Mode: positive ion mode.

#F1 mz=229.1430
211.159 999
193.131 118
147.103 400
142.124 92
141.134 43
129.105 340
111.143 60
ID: Ion formula probably C12H21O4+. A better scan would help confirm this. Much of the strong signal is not assigned to this ion. Eluted at 5.2 min.

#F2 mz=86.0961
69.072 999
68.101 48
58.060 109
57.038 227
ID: Composition C5H12N+; not identified further. A better scan would help confirm this. Eluted at 5.2 min.

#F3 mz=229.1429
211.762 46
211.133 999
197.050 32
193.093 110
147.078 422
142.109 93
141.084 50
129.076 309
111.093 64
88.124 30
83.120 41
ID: Ion formula probably C12H21O4+. A better scan would help confirm this. Estimated probability 0.84. Eluted at 5.2 min.
Peaks: 211.133 C12H19O3+ (H2O lost)

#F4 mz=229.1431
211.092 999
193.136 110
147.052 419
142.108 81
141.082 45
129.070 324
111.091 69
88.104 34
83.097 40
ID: Ion formula probably C12H21O4+. A better scan would help confirm this. Much of the strong signal is not assigned to this ion. Eluted at 5.2 min.

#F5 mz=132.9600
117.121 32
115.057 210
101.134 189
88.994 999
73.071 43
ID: Likely inorganic or metal-containing ion. A better scan would help confirm this. Estimated probability 0.78. Eluted at 5.1 min.

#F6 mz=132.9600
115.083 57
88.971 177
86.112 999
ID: Likely inorganic or metal-containing ion. A better scan would help confirm this. Estimated probability 0.78. Eluted at 5.1 min.

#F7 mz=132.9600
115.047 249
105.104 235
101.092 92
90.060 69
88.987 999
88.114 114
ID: Likely inorganic or metal-containing ion. A better scan would help confirm this. Estimated probability 0.78. Eluted at 5.2 min.

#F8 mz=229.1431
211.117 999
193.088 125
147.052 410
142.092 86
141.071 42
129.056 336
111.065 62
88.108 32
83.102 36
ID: Ion formula probably C12H21O4+. A better scan would help confirm this. Much of the strong signal is not assigned to this ion. Eluted at 5.2 min.

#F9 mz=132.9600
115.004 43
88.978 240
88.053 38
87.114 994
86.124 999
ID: Likely inorganic or metal-containing ion. A better scan would help confirm this. Estimated probability 0.78. Eluted at 5.2 min.

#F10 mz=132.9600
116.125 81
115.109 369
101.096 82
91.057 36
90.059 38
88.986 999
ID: Likely inorganic or metal-containing ion. A better scan would help confirm this. Estimated probability 0.78. Eluted at 5.1 min.

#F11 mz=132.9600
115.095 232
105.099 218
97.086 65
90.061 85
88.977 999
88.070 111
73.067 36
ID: Likely inorganic or metal-containing ion. A better scan would help confirm this. Estimated probability 0.78. Eluted at 5.2 min.

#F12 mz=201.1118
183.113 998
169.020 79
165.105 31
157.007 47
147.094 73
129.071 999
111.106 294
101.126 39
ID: Ion formula probably C10H17O4+. A better scan would help confirm this. Much of the strong signal is not assigned to this ion. Eluted at 5.2 min.

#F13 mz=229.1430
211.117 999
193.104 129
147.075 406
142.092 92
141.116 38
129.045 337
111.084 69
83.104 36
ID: Ion formula probably C12H21O4+. A better scan would help confirm this. Much of the strong signal is not assigned to this ion. Eluted at 5.1 min.

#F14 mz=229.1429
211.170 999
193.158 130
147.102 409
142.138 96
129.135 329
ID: Ion formula probably C12H21O4+. A better scan would help confirm this. Much of the strong signal is not assigned to this ion. Eluted at 5.1 min.

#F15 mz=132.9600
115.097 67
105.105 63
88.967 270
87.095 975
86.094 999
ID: Likely inorganic or metal-containing ion. A better scan would help confirm this. Estimated probability 0.78. Eluted at 5.2 min.

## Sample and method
Organism: Homo sapiens
Acquired on: LTQ Orbitrap Velos (Thermo Scientific)
Material: maternal plasma
Data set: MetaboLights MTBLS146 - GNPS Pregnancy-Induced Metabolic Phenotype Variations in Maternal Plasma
